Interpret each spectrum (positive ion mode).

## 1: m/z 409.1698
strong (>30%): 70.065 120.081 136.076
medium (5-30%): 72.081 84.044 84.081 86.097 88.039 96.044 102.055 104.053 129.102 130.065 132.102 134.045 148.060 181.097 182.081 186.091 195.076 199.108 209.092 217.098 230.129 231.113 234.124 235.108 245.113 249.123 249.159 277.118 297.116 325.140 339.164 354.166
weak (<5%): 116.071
Low-mass fragments fit 130.065 C9H8N+, 102.055 C4H8NO2+, 88.039 C3H6NO2+, 86.097 C5H12N+, 84.081 C5H10N+, 84.044 C4H6NO+, 72.081 C4H10N+, 70.065 C4H8N+. Formula: undetermined. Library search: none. Elutes at 50 s.

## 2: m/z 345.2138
strong (>30%): 72.081 [C4H10N+] 86.097 [C5H12N+] 118.086 [C5H12NO2+] 182.129 [C9H16N3O+] 183.113 [C9H15N2O2+] 200.139 [C9H18N3O2+]
medium (5-30%): 70.065 [C4H8N+] 83.060 [C4H7N2+] 84.044 [C4H6NO+] 84.081 [C5H10N+] 101.071 [C4H9N2O+] 116.071 [C5H10NO2+] 129.102 138.091 [C8H12NO+] 155.118 [C8H15N2O+] 157.134 [C8H17N2O+] 184.116 185.165 [C10H21N2O+] 210.124 [C10H16N3O2+] 211.108 [C10H15N2O3+] 213.160 [C11H21N2O2+] 228.134 [C10H18N3O3+] 231.097 [C9H15N2O5+] 327.202 [C15H27N4O4+ (loss of H2O)]
weak (<5%): 55.055 73.084 119.090 129.066 [C5H9N2O2+] 157.097 [C7H13N2O2+] 161.092 [C6H13N2O3+] 185.129 [C9H17N2O2+] 189.123 201.123 201.143 211.127 328.209
Tentatively Gln-Val-Val, CC(C)C(NC(=O)C(NC(=O)C(N)CCC(N)=O)C(C)C)C(=O)O or a related isomer (C15H28N4O5, [M+H]+). Elutes at 48 s.
Possible structures for C15H28N4O5 [M+H]+ (probability): Gln-Val-Val, CC(C)C(NC(=O)C(NC(=O)C(N)CCC(N)=O)C(C)C)C(=O)O 0.39; not listed 0.61

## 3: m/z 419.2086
strong (>30%): 86.097 [C5H12N+]
medium (5-30%): 60.045 [C2H6NO+] 70.065 [C4H8N+] 72.081 [C4H10N+] 74.060 [C3H8NO+] 84.044 [C4H6NO+] 87.055 [C3H7N2O+] 87.100 101.071 [C4H9N2O+] 102.055 [C4H8NO2+] 120.066 126.055 [C6H8NO2+] 143.118 [C7H15N2O+] 154.050 [C7H8NO3+] 171.077 [C7H11N2O3+] 173.129 [C8H17N2O2+] 185.165 [C10H21N2O+] 187.144 [C9H19N2O2+] 189.087 [C7H13N2O4+] 201.123 [C9H17N2O3+] 203.139 [C9H19N2O3+] 215.139 [C10H19N2O3+] 216.098 [C8H14N3O4+] 217.082 [C8H13N2O5+] 231.098 [C9H15N2O5+] 263.175 [C15H23N2O2+]
weak (<5%): 84.081 145.061 159.076 [C6H11N2O3+] 171.113 [C8H15N2O2+] 187.108 [C8H15N2O3+] 198.088 213.160 217.116 229.119 247.108
Ion formula probably C17H31N4O8+. Elutes at 49 s.

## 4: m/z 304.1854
strong (>30%): 159.113 [C7H15N2O2+]
medium (5-30%): 60.045 [C2H6NO+] 72.081 [C4H10N+] 86.097 [C5H12N+] 87.055 [C3H7N2O+] 114.091 [C6H12NO+] 160.117 187.108 [C8H15N2O3+] 245.128
weak (<5%): 73.084 87.100 118.086 [C5H12NO2+] 132.102 143.118 186.168 188.111 189.123
Tentatively Ser-Val-Val, CC(C)C(NC(=O)C(NC(=O)C(N)CO)C(C)C)C(=O)O or a related isomer (C13H25N3O5, [M+H]+). Elutes at 51 s.
Possible structures for C13H25N3O5 [M+H]+ (probability): Ser-Val-Val, CC(C)C(NC(=O)C(NC(=O)C(N)CO)C(C)C)C(=O)O 0.65; not listed 0.35

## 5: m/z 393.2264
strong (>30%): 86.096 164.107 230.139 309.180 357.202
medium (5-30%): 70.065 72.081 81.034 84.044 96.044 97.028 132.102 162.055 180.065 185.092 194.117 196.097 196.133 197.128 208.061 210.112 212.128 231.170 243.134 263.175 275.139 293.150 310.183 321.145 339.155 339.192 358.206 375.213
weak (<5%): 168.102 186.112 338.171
Low-mass fragments fit 86.096 C5H12N+, 84.044 C4H6NO+, 72.081 C4H10N+, 70.065 C4H8N+. Formula: undetermined. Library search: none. Elutes at 46 s.

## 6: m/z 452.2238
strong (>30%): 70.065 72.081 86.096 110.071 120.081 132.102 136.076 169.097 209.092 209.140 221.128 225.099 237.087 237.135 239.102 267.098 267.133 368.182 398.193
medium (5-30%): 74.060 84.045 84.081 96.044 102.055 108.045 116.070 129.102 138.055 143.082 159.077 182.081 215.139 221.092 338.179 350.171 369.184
Precursor loses 3 H2O to 398.193. Low-mass fragments fit 116.070 C5H10NO2+, 102.055 C4H8NO2+, 86.096 C5H12N+, 84.081 C5H10N+, 84.045 C4H6NO+, 74.060 C3H8NO+, 72.081 C4H10N+, 70.065 C4H8N+. Formula: undetermined. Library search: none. Elutes at 48 s.

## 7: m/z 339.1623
strong (>30%): 120.081 177.102 [C10H13N2O+] 226.080 [C7H13N3NaO4+] 339.164 [C13H24N4NaO5+ (precursor)]
medium (5-30%): 70.065 [C4H8N+] 72.081 [C4H10N+] 84.045 [C4H6NO+] 84.081 [C5H10N+] 86.097 [C5H12N+] 110.071 [C5H8N3+] 129.102 136.076 [C8H10NO+] 155.043 [C4H8N2NaO3+] 178.106 227.084
weak (<5%): 56.050 60.045 74.060 88.039 102.055 [C4H8NO2+] 116.071 121.084 130.050 130.086 [C6H12NO2+] 147.113 187.107 205.098 208.070 [C7H11N3NaO3+] 209.053 [C7H10N2NaO4+] 221.129 317.102
Likely formula C13H24N4O5 ([M+Na]+, ion C13H24N4NaO5+). Elutes at 46 s.

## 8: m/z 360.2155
strong (>30%): 72.081 [C4H10N+] 86.097 [C5H12N+] 185.165 [C10H21N2O+]
medium (5-30%): 70.065 [C4H8N+] 84.081 [C5H10N+] 129.102 143.118 [C7H15N2O+] 148.060 [C5H10NO4+] 186.168 213.160 [C11H21N2O2+] 261.144 [C11H21N2O5+ (loss of C5H9NO)]
weak (<5%): 73.084 74.060 84.045 87.055 87.100 88.039 102.055 130.050 [C5H8NO3+] 132.102 157.134 171.113 173.092 173.128 175.120 187.144 189.123 [C8H17N2O3+] 214.163 215.139 230.077 247.130
Tentatively Leu-Val-Glu, CC(C)CC(N)C(=O)NC(C(=O)NC(CCC(=O)O)C(=O)O)C(C)C or a related isomer (C16H29N3O6, [M+H]+). Likely class: Polypeptides. Elutes at 47 s.
Possible structures for C16H29N3O6 [M+H]+ (probability): Leu-Val-Glu, CC(C)CC(N)C(=O)NC(C(=O)NC(CCC(=O)O)C(=O)O)C(C)C 0.08; Val-Leu-Glu, CC(C)CC(NC(=O)C(N)C(C)C)C(=O)NC(CCC(=O)O)C(=O)O 0.06; not listed 0.86

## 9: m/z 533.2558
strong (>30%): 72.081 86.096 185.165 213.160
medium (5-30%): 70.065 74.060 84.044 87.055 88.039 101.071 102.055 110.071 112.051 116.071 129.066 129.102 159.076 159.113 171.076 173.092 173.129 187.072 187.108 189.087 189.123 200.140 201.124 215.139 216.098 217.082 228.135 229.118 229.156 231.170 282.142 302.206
Low-mass fragments fit 116.071 C5H10NO2+, 102.055 C4H8NO2+, 101.071 C4H9N2O+, 88.039 C3H6NO2+, 87.055 C3H7N2O+, 86.096 C5H12N+, 84.044 C4H6NO+, 74.060 C3H8NO+, 72.081 C4H10N+, 70.065 C4H8N+. Formula: undetermined. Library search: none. Elutes at 51 s.

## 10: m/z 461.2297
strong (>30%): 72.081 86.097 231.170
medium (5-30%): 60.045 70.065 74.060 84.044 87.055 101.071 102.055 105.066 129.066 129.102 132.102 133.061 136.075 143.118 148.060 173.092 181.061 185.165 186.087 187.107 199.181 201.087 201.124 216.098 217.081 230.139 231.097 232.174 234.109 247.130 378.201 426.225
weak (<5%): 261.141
Low-mass fragments fit 102.055 C4H8NO2+, 101.071 C4H9N2O+, 87.055 C3H7N2O+, 86.097 C5H12N+, 84.044 C4H6NO+, 74.060 C3H8NO+, 72.081 C4H10N+, 70.065 C4H8N+, 60.045 C2H6NO+. Formula: undetermined. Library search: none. Elutes at 50 s.

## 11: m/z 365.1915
strong (>30%): 70.065 [C4H8N+] 86.097 [C5H12N+] 281.149 [C14H21N2O4+ (loss of CH8O4)] 311.159 [C15H23N2O5+ (loss of 3 H2O)]
medium (5-30%): 58.066 [C3H8N+] 69.034 [C4H5O+] 72.081 [C4H10N+] 74.060 [C3H8NO+] 84.045 [C4H6NO+] 84.081 [C5H10N+] 98.060 [C5H8NO+] 110.060 [C6H8NO+] 110.071 122.060 [C7H8NO+] 124.076 [C7H10NO+] 132.102 [C6H14NO2+] 136.039 [C7H6NO2+] 136.076 [C8H10NO+] 140.071 [C7H10NO2+] 152.071 [C8H10NO2+] 154.050 [C7H8NO3+] 154.086 [C8H12NO2+] 157.097 [C7H13N2O2+] 170.081 [C8H12NO3+] 188.092 [C8H14NO4+] 203.139 [C9H19N2O3+] 210.112 215.139 [C10H19N2O3+] 235.144 [C13H19N2O2+] 251.150 [C11H23O6+] 265.154 [C14H21N2O3+] 267.134 [C13H19N2O4+ (loss of C2H10O4)] 282.152 312.163 329.170 [C15H25N2O6+ (loss of 2 H2O)] 347.182 [C15H27N2O7+ (loss of H2O)]
Likely formula C15H28N2O8 ([M+H]+, ion C15H29N2O8+). Elutes at 47 s.

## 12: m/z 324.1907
strong (>30%): 86.097 [C5H12N+] 324.189 [C14H27N3NaO4+ (precursor)]
medium (5-30%): 70.065 [C4H8N+] 72.081 [C4H10N+] 84.044 [C4H6NO+] 84.081 [C5H10N+] 102.055 [C4H8NO2+] 102.091 [C5H12NO+] 110.071 [C5H8N3+] 112.037 [C3H7NNaO2+] 116.071 [C5H10NO2+] 120.081 129.102 130.086 [C6H12NO2+] 147.113 [C6H15N2O2+] 150.052 [C6H9NNaO2+] 164.068 [C7H11NNaO2+] 212.064 [C6H11N3NaO4+] 253.152 [C11H22N2NaO3+ (loss of C3H5NO)]
weak (<5%): 56.050 [C3H6N+] 60.045 [C2H6NO+] 69.070 [C5H9+] 74.060 [C3H8NO+] 81.034 [C5H5O+] 87.055 [C3H7N2O+] 88.039 [C3H6NO2+] 96.044 [C5H6NO+] 108.078 [C5H11NNa+] 118.086 [C5H12NO2+] 130.050 [C5H8NO3+] 132.102 [C6H14NO2+] 136.076 [C8H10NO+] 156.077 [C6H10N3O2+] 159.077 235.142 269.138
Ion formula probably C14H27N3NaO4+. Elutes at 49 s.

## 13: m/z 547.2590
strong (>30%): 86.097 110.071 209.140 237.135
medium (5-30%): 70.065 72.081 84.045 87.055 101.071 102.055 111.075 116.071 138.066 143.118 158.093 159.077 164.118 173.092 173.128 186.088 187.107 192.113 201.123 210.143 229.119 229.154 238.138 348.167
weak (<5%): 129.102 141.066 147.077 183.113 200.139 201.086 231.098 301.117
Low-mass fragments fit 116.071 C5H10NO2+, 102.055 C4H8NO2+, 101.071 C4H9N2O+, 87.055 C3H7N2O+, 86.097 C5H12N+, 84.045 C4H6NO+, 72.081 C4H10N+, 70.065 C4H8N+. Formula: undetermined. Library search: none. Elutes at 47 s.

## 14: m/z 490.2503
strong (>30%): 86.097 [C5H12N+]
medium (5-30%): 70.065 [C4H8N+] 72.081 [C4H10N+] 74.060 [C3H8NO+] 84.045 [C4H6NO+] 84.081 [C5H10N+] 101.071 [C4H9N2O+] 102.055 [C4H8NO2+] 129.066 [C5H9N2O2+] 129.102 132.102 [C6H14NO2+] 148.060 159.077 [C6H11N2O3+] 179.118 [C10H15N2O+] 181.134 [C10H17N2O+] 187.144 [C9H19N2O2+] 197.128 [C10H17N2O2+] 203.102 [C8H15N2O4+] 207.113 [C11H15N2O2+] 215.139 [C10H19N2O3+] 231.098 [C9H15N2O5+] 231.170 [C11H23N2O3+] 243.133 261.144 [C11H21N2O5+] 437.277
weak (<5%): 110.071 [C5H8N3+] 140.070 [C7H10NO2+] 143.118 [C7H15N2O+] 168.065 [C8H10NO3+] 185.165 [C10H21N2O+] 187.071 [C7H11N2O4+] 187.108 [C8H15N2O3+] 201.123 [C9H17N2O3+] 216.123 247.110 259.090
Likely formula C20H35N5O9 ([M+H]+, ion C20H36N5O9+). A better scan would help confirm this. Elutes at 47 s.

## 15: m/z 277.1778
strong (>30%): 86.097 [C5H12N+] 100.076 [C5H10NO+] 118.086 [C5H12NO2+] 132.102 [C6H14NO2+] 277.176 [C12H25N2O5+ (precursor)]
medium (5-30%): 60.045 [C2H6NO+] 70.065 [C4H8N+] 72.081 [C4H10N+] 84.081 [C5H10N+] 88.076 [C4H10NO+] 110.071 117.066 [C4H9N2O2+] 119.090 120.081 129.102 143.118 [C7H15N2O+] 145.061 [C5H9N2O3+] 156.077 189.123 [C8H17N2O3+ (loss of C4H8O2)] 259.165 [C12H23N2O4+ (loss of H2O)]
weak (<5%): 56.050 72.045 82.065 [C5H8N+] 84.045 [C4H6NO+] 87.100 89.071 101.079 128.071 133.105 136.076 [C8H10NO+] 190.127
Likely formula C12H24N2O5 ([M+H]+, ion C12H25N2O5+). Elutes at 50 s.

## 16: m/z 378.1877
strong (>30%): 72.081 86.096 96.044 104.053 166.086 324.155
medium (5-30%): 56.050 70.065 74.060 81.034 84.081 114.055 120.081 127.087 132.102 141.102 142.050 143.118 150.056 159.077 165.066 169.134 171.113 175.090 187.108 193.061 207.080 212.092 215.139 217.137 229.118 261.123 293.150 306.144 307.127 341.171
Precursor loses 3 H2O to 324.155. Low-mass fragments fit 142.050 C6H8NO3+, 114.055 C5H8NO2+, 86.096 C5H12N+, 84.081 C5H10N+, 74.060 C3H8NO+, 72.081 C4H10N+, 70.065 C4H8N+, 56.050 C3H6N+. Formula: undetermined. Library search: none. Elutes at 49 s.

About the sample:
Organism or sample type: Mus musculus
Acquired on: Q Exactive
Method: C18 UHPLC, Q Exactive, positive mode
Material: feces
Strain: C57BL/6N
Study: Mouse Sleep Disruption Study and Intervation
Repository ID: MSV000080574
